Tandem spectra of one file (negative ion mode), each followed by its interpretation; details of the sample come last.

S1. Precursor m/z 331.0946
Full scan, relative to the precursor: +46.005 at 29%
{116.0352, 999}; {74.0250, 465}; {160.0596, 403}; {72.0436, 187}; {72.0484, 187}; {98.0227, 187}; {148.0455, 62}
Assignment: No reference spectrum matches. Formula: undetermined. By mass alone: 116.0352 C4H6NO3-, 74.0250 C2H4NO2-. Possible markers: 74.0250 (glycinate). RT 4.6 min.

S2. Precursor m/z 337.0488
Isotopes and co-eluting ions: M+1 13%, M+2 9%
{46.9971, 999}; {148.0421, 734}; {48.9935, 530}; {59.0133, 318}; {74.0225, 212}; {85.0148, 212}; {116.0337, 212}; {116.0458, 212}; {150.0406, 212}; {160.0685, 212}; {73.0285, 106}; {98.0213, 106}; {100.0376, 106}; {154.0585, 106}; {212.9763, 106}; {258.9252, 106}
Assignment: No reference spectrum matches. Formula: undetermined. By mass alone: 73.0285 C3H5O2-, 59.0133 C2H3O2-. RT 4.6 min.

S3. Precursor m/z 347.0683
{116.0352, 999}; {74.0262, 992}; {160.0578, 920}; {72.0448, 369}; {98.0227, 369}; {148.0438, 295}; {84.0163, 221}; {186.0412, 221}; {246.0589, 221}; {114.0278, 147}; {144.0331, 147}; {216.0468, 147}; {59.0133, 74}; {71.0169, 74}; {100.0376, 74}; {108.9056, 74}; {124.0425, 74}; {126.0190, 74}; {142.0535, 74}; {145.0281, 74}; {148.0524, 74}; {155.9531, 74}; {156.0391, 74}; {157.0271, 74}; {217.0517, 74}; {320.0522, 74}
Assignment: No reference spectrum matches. Formula: undetermined. By mass alone: 116.0352 C4H6NO3-, 74.0262 C2H4NO2-, 72.0448 C3H6NO-, 59.0133 C2H3O2-. Possible markers: 74.0262 (glycinate). RT 4.6 min.

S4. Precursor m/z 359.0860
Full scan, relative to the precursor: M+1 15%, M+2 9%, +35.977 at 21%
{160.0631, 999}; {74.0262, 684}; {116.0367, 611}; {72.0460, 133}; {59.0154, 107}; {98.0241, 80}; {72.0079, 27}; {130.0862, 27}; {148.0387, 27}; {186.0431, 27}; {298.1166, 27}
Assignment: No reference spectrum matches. Candidate ion formulas, none certain: C17H15N2O7- (89% of fragment height). By mass alone: 74.0262 C2H4NO2-, 72.0460 C3H6NO-. Possible markers: 74.0262 (glycinate). RT 4.6 min.

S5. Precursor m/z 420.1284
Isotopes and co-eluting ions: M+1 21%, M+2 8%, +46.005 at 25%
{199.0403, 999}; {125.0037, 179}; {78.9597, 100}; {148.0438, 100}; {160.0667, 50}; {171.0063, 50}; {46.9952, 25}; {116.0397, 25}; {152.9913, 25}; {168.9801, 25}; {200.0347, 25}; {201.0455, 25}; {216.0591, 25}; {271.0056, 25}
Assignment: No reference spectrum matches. Candidate ion formulas, none certain: C21H21ClF2N3O2- (100% of fragment height). Top candidate: [M-H]- of C21H22ClF2N3O2. RT 4.6 min.

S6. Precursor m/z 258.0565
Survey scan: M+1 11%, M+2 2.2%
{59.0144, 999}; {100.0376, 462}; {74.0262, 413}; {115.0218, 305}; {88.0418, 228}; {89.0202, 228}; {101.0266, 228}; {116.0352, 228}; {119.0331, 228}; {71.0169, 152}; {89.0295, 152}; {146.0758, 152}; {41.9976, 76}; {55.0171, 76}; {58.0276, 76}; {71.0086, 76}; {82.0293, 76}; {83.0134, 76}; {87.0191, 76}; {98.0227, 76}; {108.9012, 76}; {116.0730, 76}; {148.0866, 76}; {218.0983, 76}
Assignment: Best ion formula, uncertain: C8H11F3NO5-. This ion alone may not settle the call. RT 4.6 min.

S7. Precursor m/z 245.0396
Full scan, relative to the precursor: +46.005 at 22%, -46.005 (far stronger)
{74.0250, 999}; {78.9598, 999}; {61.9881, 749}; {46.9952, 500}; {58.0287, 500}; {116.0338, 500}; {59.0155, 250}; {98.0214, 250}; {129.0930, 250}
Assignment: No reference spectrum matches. Formula: undetermined. By mass alone: 74.0250 C2H4NO2-, 58.0287 C2H4NO-. Possible markers: 74.0250 (glycinate). RT 4.6 min.

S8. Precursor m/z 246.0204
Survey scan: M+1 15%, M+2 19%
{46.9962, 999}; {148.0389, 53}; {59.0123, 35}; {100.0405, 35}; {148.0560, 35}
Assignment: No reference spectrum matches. Candidate ion formulas, none certain: C7H8N3O5S- (77% of fragment height); C12H8NO3S- (70% of fragment height). RT 4.6 min.

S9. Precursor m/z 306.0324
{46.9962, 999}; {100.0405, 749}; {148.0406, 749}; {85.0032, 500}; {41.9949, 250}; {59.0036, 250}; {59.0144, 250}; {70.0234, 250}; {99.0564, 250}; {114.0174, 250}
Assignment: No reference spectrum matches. Formula: undetermined. By mass alone: 100.0405 C4H6NO2-, 99.0564 C4H7N2O-, 59.0144 C2H3O2-. RT 4.6 min.

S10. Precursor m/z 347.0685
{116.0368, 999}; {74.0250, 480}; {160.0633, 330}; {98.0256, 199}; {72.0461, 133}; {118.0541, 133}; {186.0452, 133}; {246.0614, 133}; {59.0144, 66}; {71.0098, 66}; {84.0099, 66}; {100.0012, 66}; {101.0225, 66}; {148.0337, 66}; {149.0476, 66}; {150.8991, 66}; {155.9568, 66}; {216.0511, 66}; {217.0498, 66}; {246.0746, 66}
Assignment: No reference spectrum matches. Formula: undetermined. By mass alone: 98.0256 C4H4NO2-, 84.0099 C3H2NO2-, 74.0250 C2H4NO2-, 72.0461 C3H6NO-, 59.0144 C2H3O2-. Possible markers: 74.0250 (glycinate). RT 4.6 min.

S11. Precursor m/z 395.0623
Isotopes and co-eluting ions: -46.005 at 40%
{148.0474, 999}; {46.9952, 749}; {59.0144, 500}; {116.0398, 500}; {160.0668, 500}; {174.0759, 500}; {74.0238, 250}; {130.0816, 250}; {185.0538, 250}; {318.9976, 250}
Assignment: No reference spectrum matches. Formula: undetermined. By mass alone: 74.0238 C2H4NO2-, 59.0144 C2H3O2-. Possible markers: 74.0238 (glycinate). RT 4.6 min.

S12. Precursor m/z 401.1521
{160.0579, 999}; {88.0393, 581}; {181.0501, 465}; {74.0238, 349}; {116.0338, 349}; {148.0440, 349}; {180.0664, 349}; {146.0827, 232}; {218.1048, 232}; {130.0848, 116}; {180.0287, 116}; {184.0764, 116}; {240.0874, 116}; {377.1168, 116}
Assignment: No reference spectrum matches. Formula: undetermined. By mass alone: 88.0393 C3H6NO2-, 74.0238 C2H4NO2-. Possible markers: 74.0238 (glycinate). RT 4.6 min.

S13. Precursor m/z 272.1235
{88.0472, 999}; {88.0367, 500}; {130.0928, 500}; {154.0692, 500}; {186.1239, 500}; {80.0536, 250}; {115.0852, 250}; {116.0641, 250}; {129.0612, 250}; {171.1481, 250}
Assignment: The ion is C11H18N3O5-. This scan alone may not settle the call. Much of the strong signal is not assigned to this ion. RT 4.6 min.

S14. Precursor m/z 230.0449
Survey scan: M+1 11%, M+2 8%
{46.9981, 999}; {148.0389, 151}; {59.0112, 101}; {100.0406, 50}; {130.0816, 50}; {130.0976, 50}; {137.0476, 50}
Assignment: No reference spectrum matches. Formula: undetermined. By mass alone: 100.0406 C4H6NO2-. RT 4.6 min.

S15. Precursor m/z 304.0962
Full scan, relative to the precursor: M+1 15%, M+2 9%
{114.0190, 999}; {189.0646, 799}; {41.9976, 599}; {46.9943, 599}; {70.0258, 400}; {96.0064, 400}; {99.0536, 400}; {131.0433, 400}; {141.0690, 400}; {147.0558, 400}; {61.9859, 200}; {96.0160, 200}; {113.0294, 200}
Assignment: The ion is C11H18N3O5S-. Class: Carboxylic acids and derivatives. This scan alone may not settle the call. RT 4.6 min.

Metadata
Species: Homo sapiens
MS platform: ABI Sciex 6600 TripleTOF
Strain: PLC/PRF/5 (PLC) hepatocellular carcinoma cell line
Material: Cultured cells
Genotype: wild type
Sample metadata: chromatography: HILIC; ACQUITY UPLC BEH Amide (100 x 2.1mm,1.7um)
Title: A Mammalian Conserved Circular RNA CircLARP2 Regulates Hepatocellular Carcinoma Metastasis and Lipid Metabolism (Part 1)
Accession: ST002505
